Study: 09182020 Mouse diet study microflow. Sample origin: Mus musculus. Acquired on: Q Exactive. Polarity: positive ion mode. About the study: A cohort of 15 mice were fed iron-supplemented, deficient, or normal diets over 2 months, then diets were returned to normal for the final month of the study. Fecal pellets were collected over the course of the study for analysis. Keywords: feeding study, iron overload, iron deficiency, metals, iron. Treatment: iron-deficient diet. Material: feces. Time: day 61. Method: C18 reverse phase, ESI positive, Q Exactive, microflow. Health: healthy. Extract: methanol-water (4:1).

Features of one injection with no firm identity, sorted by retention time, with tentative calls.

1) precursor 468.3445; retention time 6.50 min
75.0447 (86) <C3H7O2+>
77.9168 (4)
80.9284 (4)
83.0861 (5) <C6H11+>
85.1018 (41) <C6H13+>
97.1018 (17) <C7H13+>
98.9846 (71) <H4O4P+>
111.1173 (9) <C8H15+>
124.0162 (11) <C2H7NO3P+>
142.0264 (16) <C2H9NO4P+>
155.0106 (30) <C3H8O5P+>
173.0213 (21) <C3H10O6P+>
327.3256 (38) <C21H43O2+>
393.7732 (5)
425.3029 (100) <C21H46O6P+ (loss of C2H5N)>
450.3331 (15)
468.3452 (10) <precursor>
A weak lead: LPE O-18:0, C23H50NO6P, [M+H]+.

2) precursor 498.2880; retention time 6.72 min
123.1169 (4)
126.0221 (12) <C2H8NO3S+>
137.0963 (4)
165.0911 (100) <C10H13O2+>
221.1900 (5) <C15H25O+>
346.2050 (13) <C17H32NO4S+>
Likely formula C26H43NO6S ([M+H]+, ion C26H44NO6S+). Class: Prenol lipids.
Possible structures for C26H43NO6S [M+H]+ (probability): Cc1c(C)c2c(c(C)c1O)CCC(C)(CCCC(C)CCCC(C)C(=O)NCCS(=O)(=O)O)O2 (in silico): 16%; something else: 84%

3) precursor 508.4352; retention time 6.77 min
91.8897 (4)
95.0865 (4)
109.1017 (4) <C8H13+>
137.1328 (4) <C10H17+>
144.1280 (3)
149.0960 (13) <C10H13O+>
151.0754 (8) <C9H11O2+>
165.0911 (100) <C10H13O2+>
167.0704 (11) <C9H11O3+>
205.1227 (9) <C13H17O2+>
256.0200 (3)
308.8781 (3)
427.3593 (12)
445.3263 (7)
Likely formula C31H54O4 ([M+NH4]+, ion C31H58NO4+). Class: Prenol lipids.

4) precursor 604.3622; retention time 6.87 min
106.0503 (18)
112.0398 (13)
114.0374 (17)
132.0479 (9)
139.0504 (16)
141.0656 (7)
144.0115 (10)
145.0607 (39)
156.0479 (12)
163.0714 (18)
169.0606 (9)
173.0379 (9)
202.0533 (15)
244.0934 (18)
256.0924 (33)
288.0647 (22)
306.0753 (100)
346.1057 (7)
Small ions: 169.0606 C7H9N2O3+, 145.0607 C5H9N2O3+, 141.0656 C6H9N2O2+, 139.0504 C6H7N2O2+, 112.0398 C5H6NO2+, 106.0503 C3H8NO3+.

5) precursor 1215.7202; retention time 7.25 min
84.0450 (10) <C4H6NO+>
96.0451 (9) <C5H6NO+>
97.0288 (6) <C5H5O2+>
98.0605 (9) <C5H8NO+>
108.0450 (4) <C6H6NO+>
109.0287 (4) <C6H5O2+>
126.0551 (54) <C6H8NO2+>
127.0390 (4) <C6H7O3+>
138.0551 (70) <C7H8NO2+>
144.0656 (57) <C6H10NO3+>
168.0656 (22) <C8H10NO3+>
186.0762 (100) <C8H12NO4+>
204.0868 (98) <C8H14NO5+>
224.2382 (4) <C15H30N+>
236.2373 (23) <C16H30N+>
264.2687 (4) <C18H34N+>
366.1396 (95) <C14H24NO10+>
[M+H]+ of C58H106N2O24; a weak lead is GA1 t18:0/14:1, CCCCC=CCCCCCCCC(=O)NC(COC1OC(CO)C(OC2OC(CO)C(OC3OC(CO)C(O)C(OC4OC(CO)C(O)C(O)C4O)C3NC(C)=O)C(O)C2O)C(O)C1O)C(O)C(O)CCCCCCCCCCCCCC or something close to it. Class: Sphingolipids.

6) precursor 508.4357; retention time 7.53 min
81.0706 (4) <C6H9+>
83.0862 (7) <C6H11+>
95.0860 (3)
97.1017 (5) <C7H13+>
111.1171 (3)
149.0962 (5) <C10H13O+>
163.1116 (6) <C11H15O+>
165.0911 (100) <C10H13O2+>
177.0912 (4) <C11H13O2+>
191.1071 (5) <C12H15O2+>
203.1071 (5) <C13H15O2+>
205.1226 (13) <C13H17O2+>
219.1380 (4)
231.1376 (4)
345.2793 (4)
427.3573 (65) <C29H47O2+ (loss of C2H11NO2)>
Likely formula C31H54O4 ([M+NH4]+, ion C31H58NO4+).

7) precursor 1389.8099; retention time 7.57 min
75.0447 (8) <C3H7O2+>
84.0450 (12) <C4H6NO+>
85.0291 (4)
96.0448 (7) <C5H6NO+>
97.0288 (6) <C5H5O2+>
98.0604 (8) <C5H8NO+>
108.0449 (4) <C6H6NO+>
126.0552 (44) <C6H8NO2+>
127.0393 (5) <C6H7O3+>
138.0549 (62) <C7H8NO2+>
144.0656 (61) <C6H10NO3+>
168.0656 (19) <C8H10NO3+>
186.0762 (91) <C8H12NO4+>
204.0867 (100) <C8H14NO5+>
252.2703 (4)
264.2678 (12)
366.1397 (38) <C14H24NO10+>
512.1976 (30) <C20H34NO14+>
[M+H]+ of C66H120N2O28; a weak lead is CCCCCCCCCCCCCC=CC(O)C(COC1OC(CO)C(OC2OC(CO)C(O)C(OC3OC(CO)C(O)C(OC4OC(CO)C(O)C(OC5OC(CO)C(O)C(O)C5NC(C)=O)C4O)C3O)C2O)C(O)C1O)NC(=O)CCCCCCCCCCCCCCC or something close to it. Class: Sphingolipids.

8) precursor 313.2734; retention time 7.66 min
81.0705 (88) <C6H9+>
83.0862 (61) <C6H11+>
95.0860 (58) <C7H11+>
97.1017 (81) <C7H13+>
107.0859 (28) <C8H11+>
109.1016 (47) <C8H13+>
111.1172 (33) <C8H15+>
121.1014 (21) <C9H13+>
123.1171 (52) <C9H15+>
133.1013 (36) <C10H13+>
141.1274 (78) <C9H17O+>
147.1170 (21) <C11H15+>
161.1326 (22) <C12H17+>
245.2264 (58) <C18H29+ (loss of CH8O3)>
253.2528 (30) <C17H33O+ (loss of C2H4O2)>
263.2371 (56) <C18H31O+ (loss of CH6O2)>
281.2477 (28) <C18H33O2+ (loss of CH4O)>
299.2580 (100) <C18H35O3+ (loss of CH2)>
Likely formula C19H36O3 ([M+H]+, ion C19H37O3+). Class: Fatty Acyls.
Possible structures for C19H36O3 [M+H]+ (probability): Methyl 10-oxooctadecanoate, CCCCCCCCC(=O)CCCCCCCCC(=O)OC: 17%; CCCCCCCCC1OC1CCCCCCCC(=O)OC: 3%; something else: 80%

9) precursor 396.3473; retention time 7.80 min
86.0970 (100) <C5H12N+>
95.0861 (3)
100.0763 (27) <C5H10NO+>
115.0757 (5) <C6H11O2+>
132.1021 (64) <C6H14NO2+>
350.3414 (4)
396.3509 (5) <precursor>
A weak lead: FA 18:1 amide of leucine, C24H45NO3, [M+H]+.

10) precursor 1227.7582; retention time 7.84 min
84.0451 (12) <C4H6NO+>
96.0449 (10) <C5H6NO+>
97.0289 (6) <C5H5O2+>
98.0608 (10) <C5H8NO+>
108.0450 (4)
109.0286 (4)
126.0551 (53) <C6H8NO2+>
127.0392 (8) <C6H7O3+>
138.0550 (61) <C7H8NO2+>
144.0656 (56) <C6H10NO3+>
168.0657 (21) <C8H10NO3+>
186.0762 (92) <C8H12NO4+>
204.0869 (100) <C8H14NO5+>
252.2694 (6) <C17H34N+>
264.2689 (53) <C18H34N+>
282.2803 (5) <C18H36NO+>
366.1396 (79) <C14H24NO10+>
520.5085 (15)
[M+H]+ of C60H110N2O23; a weak lead is CCCCCCCCCCCCCC=CC(O)C(COC1OC(CO)C(OC2OC(COC3OC(CO)C(O)C(O)C3NC(C)=O)C(O)C(OC3OC(CO)C(O)C(O)C3O)C2O)C(O)C1O)NC(=O)CCCCCCCCCCCCCCC or something close to it. Class: Sphingolipids.

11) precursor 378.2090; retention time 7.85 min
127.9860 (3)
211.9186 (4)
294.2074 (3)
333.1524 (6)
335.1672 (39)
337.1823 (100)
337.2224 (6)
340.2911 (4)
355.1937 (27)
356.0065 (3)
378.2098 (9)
Unknown.

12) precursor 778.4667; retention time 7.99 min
76.0222 (48) <C2H6NS+>
84.0450 (5) <C4H6NO+>
130.0500 (50) <C5H8NO3+>
142.0322 (6) <C6H8NOS+>
162.0219 (12) <C5H8NO3S+>
165.0911 (76) <C10H13O2+>
170.0272 (4) <C7H8NO2S+>
172.0606 (28) <C7H10NO4+>
179.0486 (23)
229.0641 (17)
245.0594 (3)
247.0748 (27)
257.0587 (5) <C10H13N2O4S+>
275.0696 (100)
332.0897 (3)
350.1016 (27)
Ion formula probably C41H68N3O9S+.

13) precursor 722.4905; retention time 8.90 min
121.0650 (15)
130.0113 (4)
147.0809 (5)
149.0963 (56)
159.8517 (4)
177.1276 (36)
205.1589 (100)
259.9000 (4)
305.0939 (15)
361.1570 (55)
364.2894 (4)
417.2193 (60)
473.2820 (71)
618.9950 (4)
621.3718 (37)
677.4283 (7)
Small ions: 149.0963 C10H13O+, 121.0650 C8H9O+. Candidate ion formulas, none certain: C44H69NO5P+ (score 0.15, explains 86%).

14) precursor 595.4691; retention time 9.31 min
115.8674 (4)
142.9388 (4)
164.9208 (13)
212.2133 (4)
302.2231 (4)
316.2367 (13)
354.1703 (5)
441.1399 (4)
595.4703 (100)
Composition C37H64NaO4+; not identified further. This ion alone may not settle the call.
